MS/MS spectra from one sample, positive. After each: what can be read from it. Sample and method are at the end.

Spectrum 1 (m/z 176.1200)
strong (>30%): 176.118 [C10H14N3+ (precursor)]
medium (5-30%): 82.053 95.061 [C5H7N2+] 107.967 134.071 [C7H8N3+] 135.079 [C7H9N3+•] 135.092 [C8H11N2+] 136.087 [C7H10N3+] 137.095 [C7H11N3+•] 158.071
weak (<5%): 90.977 94.052 [C5H6N2+•] 94.065 [C6H8N+] 133.076 [C8H9N2+] 135.003 135.056 135.067 136.099 [C8H12N2+•] 148.087 [C8H10N3+] 159.066 159.092 [C10H11N2+] 161.083
Call: Tentative composition C10H14N3+. Observed at 7.2 min.

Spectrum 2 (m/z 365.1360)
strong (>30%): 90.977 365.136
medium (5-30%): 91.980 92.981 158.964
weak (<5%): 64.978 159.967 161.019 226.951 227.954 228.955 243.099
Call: The ion is C20H22NaO5+. This ion alone may not settle the call. Observed at 7.3 min.

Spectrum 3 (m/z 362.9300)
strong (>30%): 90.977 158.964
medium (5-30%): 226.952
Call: Reads as salt cluster ion (C2H9O10SNa6+). Observed at 7.2 min.

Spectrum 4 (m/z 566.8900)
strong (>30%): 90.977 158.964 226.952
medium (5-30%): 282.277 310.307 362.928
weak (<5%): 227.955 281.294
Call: Reads as inorganic or metal-containing ion. Observed at 7.2 min.

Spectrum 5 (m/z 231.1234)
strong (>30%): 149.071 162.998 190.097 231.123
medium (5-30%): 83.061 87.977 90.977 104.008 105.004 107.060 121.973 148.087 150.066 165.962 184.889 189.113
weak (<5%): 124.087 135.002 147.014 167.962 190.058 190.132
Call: Tentative composition C12H15N4O+. This spectrum alone may not be enough to confirm it. Observed at 7.2 min.

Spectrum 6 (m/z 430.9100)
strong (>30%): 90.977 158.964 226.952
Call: Reads as inorganic or metal-containing ion. Observed at 7.2 min.

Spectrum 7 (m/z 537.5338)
strong (>30%): 281.295 [C18H37N2+] 282.278 [C18H36NO+]
medium (5-30%): 283.282 299.305 [C18H39N2O+]
weak (<5%): 299.063 300.309 537.536 [C34H69N2O2+ (precursor)]
Call: Tentatively N-[2-(hexadecanoylamino)ethyl]hexadecanamide, CCCCCCCCCCCCCCCC(=O)NCCNC(=O)CCCCCCCCCCCCCCC or a related isomer (C34H68N2O2, [M+H]+). Likely class: Fatty Acyls. Observed at 7.1 min.
Possible structures for C34H68N2O2 [M+H]+ (probability): N-[2-(hexadecanoylamino)ethyl]hexadecanamide, CCCCCCCCCCCCCCCC(=O)NCCNC(=O)CCCCCCCCCCCCCCC, p=68% | other, p=32%

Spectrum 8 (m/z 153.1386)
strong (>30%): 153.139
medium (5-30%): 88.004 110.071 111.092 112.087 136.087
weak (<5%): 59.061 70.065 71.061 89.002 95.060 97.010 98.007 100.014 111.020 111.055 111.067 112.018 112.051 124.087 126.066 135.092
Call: Tentative composition C9H17N2+. Observed at 7.1 min.

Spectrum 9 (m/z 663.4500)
strong (>30%): 59.050 [C3H7O+] 87.044
medium (5-30%): 57.034 [C3H5O+] 57.070 [C4H9+] 60.053 64.978 90.977 115.075 117.091 175.133 226.952 439.200 [C26H32O4P+] 495.264 [C30H40O4P+] 551.327 [C34H48O4P+]
weak (<5%): 81.031 158.964 419.878 496.265
Call: [M+H]+ of C42H63O4P; best candidate, uncertain: Tris(2,4-di-tert-butylphenyl)phosphate, CC(C)(C)c1ccc(OP(=O)(Oc2ccc(C(C)(C)C)cc2C(C)(C)C)Oc2ccc(C(C)(C)C)cc2C(C)(C)C)c(C(C)(C)C)c1. This scan alone may not settle the call. Observed at 7.1 min.
Possible structures for C42H63O4P [M+H]+ (probability): Tris(2,4-di-tert-butylphenyl)phosphate, CC(C)(C)c1ccc(OP(=O)(Oc2ccc(C(C)(C)C)cc2C(C)(C)C)Oc2ccc(C(C)(C)C)cc2C(C)(C)C)c(C(C)(C)C)c1, p=59% | other, p=41%

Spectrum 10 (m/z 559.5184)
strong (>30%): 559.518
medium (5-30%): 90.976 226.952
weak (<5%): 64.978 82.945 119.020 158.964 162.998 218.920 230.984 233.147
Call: The ion is C34H68N2NaO2+. This ion alone may not settle the call. Observed at 7.1 min.

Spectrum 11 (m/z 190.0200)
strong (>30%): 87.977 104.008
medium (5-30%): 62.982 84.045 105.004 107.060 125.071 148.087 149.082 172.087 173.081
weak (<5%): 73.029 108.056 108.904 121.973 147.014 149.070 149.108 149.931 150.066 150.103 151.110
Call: No annotation. Observed at 7.1 min.

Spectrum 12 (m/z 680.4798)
strong (>30%): 59.050 [C3H7O+] 87.044 383.141 [C22H24O4P+] 439.204 [C26H32O4P+] 495.267 [C30H40O4P+] 496.268 551.327 [C34H48O4P+] 607.392 [C38H56O4P+] 663.458 [C42H64O4P+]
medium (5-30%): 57.034 [C3H5O+] 57.070 [C4H9+] 64.978 90.976 104.100 327.078 [C18H16O4P+] 421.394 552.326 [C33H47NO4P+] 608.389 [C37H55NO4P+]
weak (<5%): 59.061
Call: Likely Tris(2,4-di-tert-butylphenyl)phosphate, CC(C)(C)c1ccc(OP(=O)(Oc2ccc(C(C)(C)C)cc2C(C)(C)C)Oc2ccc(C(C)(C)C)cc2C(C)(C)C)c(C(C)(C)C)c1 (C42H63O4P, [M+NH4]+). Likely class: Organic phosphoric acids and derivatives. Observed at 7.1 min.
Possible structures for C42H63O4P [M+NH4]+ (probability): Tris(2,4-di-tert-butylphenyl)phosphate, CC(C)(C)c1ccc(OP(=O)(Oc2ccc(C(C)(C)C)cc2C(C)(C)C)Oc2ccc(C(C)(C)C)cc2C(C)(C)C)c(C(C)(C)C)c1, p=83% | other, p=17%

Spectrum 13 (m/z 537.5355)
strong (>30%): 281.295 [C18H37N2+] 282.278 [C18H36NO+]
medium (5-30%): 283.282 299.305 [C18H39N2O+]
weak (<5%): 90.977 300.309 537.535 [C34H69N2O2+ (precursor)]
Call: Tentatively N-[2-(hexadecanoylamino)ethyl]hexadecanamide, CCCCCCCCCCCCCCCC(=O)NCCNC(=O)CCCCCCCCCCCCCCC or a related isomer (C34H68N2O2, [M+H]+). Likely class: Fatty Acyls. Observed at 7.3 min.
Possible structures for C34H68N2O2 [M+H]+ (probability): N-[2-(hexadecanoylamino)ethyl]hexadecanamide, CCCCCCCCCCCCCCCC(=O)NCCNC(=O)CCCCCCCCCCCCCCC, p=68% | other, p=32%

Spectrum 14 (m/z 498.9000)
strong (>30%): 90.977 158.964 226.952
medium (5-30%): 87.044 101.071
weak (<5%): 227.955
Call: Reads as salt cluster ion (C7H3O10F6Na6+). Observed at 7.1 min.

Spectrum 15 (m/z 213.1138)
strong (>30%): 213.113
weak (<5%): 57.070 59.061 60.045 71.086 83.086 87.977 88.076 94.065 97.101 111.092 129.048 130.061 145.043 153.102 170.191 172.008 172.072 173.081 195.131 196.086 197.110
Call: Tentative composition C12H13N4+. This ion alone may not settle the call. Observed at 7.1 min.

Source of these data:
Sample origin: Homo sapiens
Acquired on: Q Exactive
Study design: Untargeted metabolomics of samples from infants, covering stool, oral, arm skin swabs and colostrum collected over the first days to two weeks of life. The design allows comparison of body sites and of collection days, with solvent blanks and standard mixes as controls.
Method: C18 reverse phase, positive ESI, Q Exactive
Run type: standard
Extract: ethanol-water (9:1)
